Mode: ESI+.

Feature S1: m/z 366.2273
'271.169' '180' C18H23O2+ (C2H9NO3 lost)
'285.185' '380' C19H25O2+ (CH7NO3 lost)
'303.195' '284'
'308.236' '173' C19H32O3+•
'313.180' '350' C20H25O3+ (2 H2O + NH3 lost)
'331.153' '203'
'331.190' '999'
'349.163' '288'
'349.201' '561' C20H29O5+ (NH3 lost)
'349.275' '326'
Interpretation: C20H32NO5+; most likely C20H28O5 as [M+NH4]+. No structure assigned. RT = 9.3 min

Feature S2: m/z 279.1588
'81.034' '31'
'81.070' '27'
'95.050' '57' C6H7O+
'95.086' '34'
'107.071' '26'
'119.086' '19'
'149.024' '999' C8H5O3+
'157.101' '25'
'219.057' '40'
'251.143' '132'
Interpretation: C16H23O4+; most likely C16H22O4 as [M+H]+. No structure assigned. RT = 10.6 min.
Structure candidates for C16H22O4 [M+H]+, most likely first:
- Dibutyl phthalate, CCCCOC(=O)c1ccccc1C(=O)OCCCC (30%)
- Diisobutyl phthalate, CC(C)COC(=O)c1ccccc1C(=O)OCC(C)C (17%)
- something else (53%)

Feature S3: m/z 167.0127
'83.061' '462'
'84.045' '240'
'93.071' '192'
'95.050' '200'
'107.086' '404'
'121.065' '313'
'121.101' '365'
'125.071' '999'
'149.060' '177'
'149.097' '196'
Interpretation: Likely inorganic or metal-containing ion. A better scan would help confirm this. RT = 15.0 min

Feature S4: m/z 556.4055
'85.102' '93' C6H13+
'87.045' '81' C4H7O2+
'89.060' '999' C4H9O2+
'95.086' '39'
'103.039' '343' C4H7O3+
'103.076' '55' C5H11O2+
'131.071' '61' C6H11O3+
'133.086' '726' C6H13O3+
'177.112' '183' C8H17O4+
'371.228' '209' C16H35O9+
Interpretation: C27H58NO10+; most likely C27H54O10 as [M+NH4]+. No structure assigned. RT = 10.6 min.
Structure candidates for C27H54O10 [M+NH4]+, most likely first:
- CCCCCCCCCCCOCCOCCOCCOCCOCCOCCOCCOCC(=O)O (45%)
- something else (55%)

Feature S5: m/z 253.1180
'124.076' '86' C7H10NO+
'161.096' '67' C11H13O+ (CH4N2O3 lost)
'190.087' '63' C11H12NO2+ (CH5NO2 lost)
'207.115' '136'
'208.097' '104' C11H14NO3+ (CH3NO lost)
'235.072' '68'
'235.110' '284'
'235.144' '87'
'236.091' '150'
'253.119' '999' C12H17N2O4+ precursor
Interpretation: Best ion formula, uncertain: C12H17N2O4+. RT = 2.1 min

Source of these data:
Source given for the study: environmental samples
Acquired on: Q Exactive
Preparation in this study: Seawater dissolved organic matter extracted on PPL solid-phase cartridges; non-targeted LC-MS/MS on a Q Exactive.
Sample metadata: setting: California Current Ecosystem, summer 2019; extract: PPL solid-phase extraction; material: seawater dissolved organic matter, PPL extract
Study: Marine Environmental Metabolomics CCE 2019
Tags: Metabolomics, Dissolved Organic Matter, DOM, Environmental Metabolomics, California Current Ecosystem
